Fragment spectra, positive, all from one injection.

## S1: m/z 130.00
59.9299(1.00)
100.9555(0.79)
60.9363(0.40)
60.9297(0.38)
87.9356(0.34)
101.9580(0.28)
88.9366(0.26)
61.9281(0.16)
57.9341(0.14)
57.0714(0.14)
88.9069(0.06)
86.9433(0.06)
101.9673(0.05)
Likely inorganic or metal-containing ion. Retention 1097 s.

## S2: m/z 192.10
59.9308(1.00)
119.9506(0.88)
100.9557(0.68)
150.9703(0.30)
Likely inorganic or metal-containing ion. This scan alone may not settle the call. Retention 1089 s.

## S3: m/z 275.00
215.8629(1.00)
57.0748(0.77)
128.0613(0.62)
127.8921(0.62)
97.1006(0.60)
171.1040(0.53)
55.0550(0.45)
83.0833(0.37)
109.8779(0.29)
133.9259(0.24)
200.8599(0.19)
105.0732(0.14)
Likely inorganic or metal-containing ion. This scan alone may not settle the call. Retention 1090 s.

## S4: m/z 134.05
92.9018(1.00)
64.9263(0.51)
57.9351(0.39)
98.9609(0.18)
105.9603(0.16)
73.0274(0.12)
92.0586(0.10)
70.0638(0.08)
Likely inorganic or metal-containing ion. Retention 1086 s.

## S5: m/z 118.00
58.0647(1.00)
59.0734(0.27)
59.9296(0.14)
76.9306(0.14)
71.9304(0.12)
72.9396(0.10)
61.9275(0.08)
Likely inorganic or metal-containing ion. This scan alone may not settle the call. Retention 1097 s.

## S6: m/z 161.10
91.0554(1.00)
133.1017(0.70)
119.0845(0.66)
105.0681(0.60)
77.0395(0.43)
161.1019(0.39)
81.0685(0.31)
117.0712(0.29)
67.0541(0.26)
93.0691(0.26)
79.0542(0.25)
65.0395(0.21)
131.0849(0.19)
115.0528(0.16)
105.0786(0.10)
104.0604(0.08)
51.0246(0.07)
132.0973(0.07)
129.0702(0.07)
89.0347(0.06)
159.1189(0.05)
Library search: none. Formula: undetermined. Retention 1084 s.

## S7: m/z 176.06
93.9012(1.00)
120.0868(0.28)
Likely inorganic or metal-containing ion. This scan alone may not settle the call. Retention 1109 s.

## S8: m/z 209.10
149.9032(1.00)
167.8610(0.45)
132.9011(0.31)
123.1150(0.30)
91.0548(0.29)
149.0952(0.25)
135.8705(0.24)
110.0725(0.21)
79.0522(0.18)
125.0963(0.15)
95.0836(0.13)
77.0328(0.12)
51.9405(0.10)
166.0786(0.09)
Likely inorganic or metal-containing ion. This scan alone may not settle the call. Retention 1100 s.

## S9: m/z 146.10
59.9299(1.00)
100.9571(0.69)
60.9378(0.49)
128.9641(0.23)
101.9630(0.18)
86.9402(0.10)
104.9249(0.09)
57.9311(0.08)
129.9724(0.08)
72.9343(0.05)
Likely inorganic or metal-containing ion. Retention 1099 s.

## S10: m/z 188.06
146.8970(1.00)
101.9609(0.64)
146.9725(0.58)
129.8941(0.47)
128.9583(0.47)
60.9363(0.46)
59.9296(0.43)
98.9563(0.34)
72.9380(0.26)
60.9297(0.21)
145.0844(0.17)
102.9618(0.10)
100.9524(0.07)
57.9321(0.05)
Likely inorganic or metal-containing ion. This scan alone may not settle the call. Retention 1091 s.

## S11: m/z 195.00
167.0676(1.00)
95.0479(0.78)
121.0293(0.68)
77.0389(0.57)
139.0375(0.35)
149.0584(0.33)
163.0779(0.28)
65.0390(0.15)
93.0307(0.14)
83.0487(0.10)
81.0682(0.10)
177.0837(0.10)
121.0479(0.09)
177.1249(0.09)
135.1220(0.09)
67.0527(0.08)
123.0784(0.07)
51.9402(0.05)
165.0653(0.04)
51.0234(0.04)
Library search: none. Formula: undetermined. Retention 1085 s.

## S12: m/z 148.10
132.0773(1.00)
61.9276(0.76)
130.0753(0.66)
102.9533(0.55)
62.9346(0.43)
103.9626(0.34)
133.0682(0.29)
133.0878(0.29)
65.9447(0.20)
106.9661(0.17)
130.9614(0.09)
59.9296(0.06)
Likely inorganic or metal-containing ion. This scan alone may not settle the call. Retention 1104 s.

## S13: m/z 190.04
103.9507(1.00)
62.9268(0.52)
Likely inorganic or metal-containing ion. This scan alone may not settle the call. Retention 1099 s.

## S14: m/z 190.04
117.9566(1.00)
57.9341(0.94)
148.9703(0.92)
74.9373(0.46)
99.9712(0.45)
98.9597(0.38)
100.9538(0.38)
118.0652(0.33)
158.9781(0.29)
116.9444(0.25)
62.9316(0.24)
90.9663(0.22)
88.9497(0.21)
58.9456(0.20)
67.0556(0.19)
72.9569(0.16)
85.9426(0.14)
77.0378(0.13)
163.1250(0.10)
Likely inorganic or metal-containing ion. This scan alone may not settle the call. Retention 1088 s.

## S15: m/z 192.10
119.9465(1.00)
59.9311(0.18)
Likely inorganic or metal-containing ion. This scan alone may not settle the call. Retention 1094 s.

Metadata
Sample origin: Mus musculus
Instrument: ABI Sciex 5600 TripleTOF
Sample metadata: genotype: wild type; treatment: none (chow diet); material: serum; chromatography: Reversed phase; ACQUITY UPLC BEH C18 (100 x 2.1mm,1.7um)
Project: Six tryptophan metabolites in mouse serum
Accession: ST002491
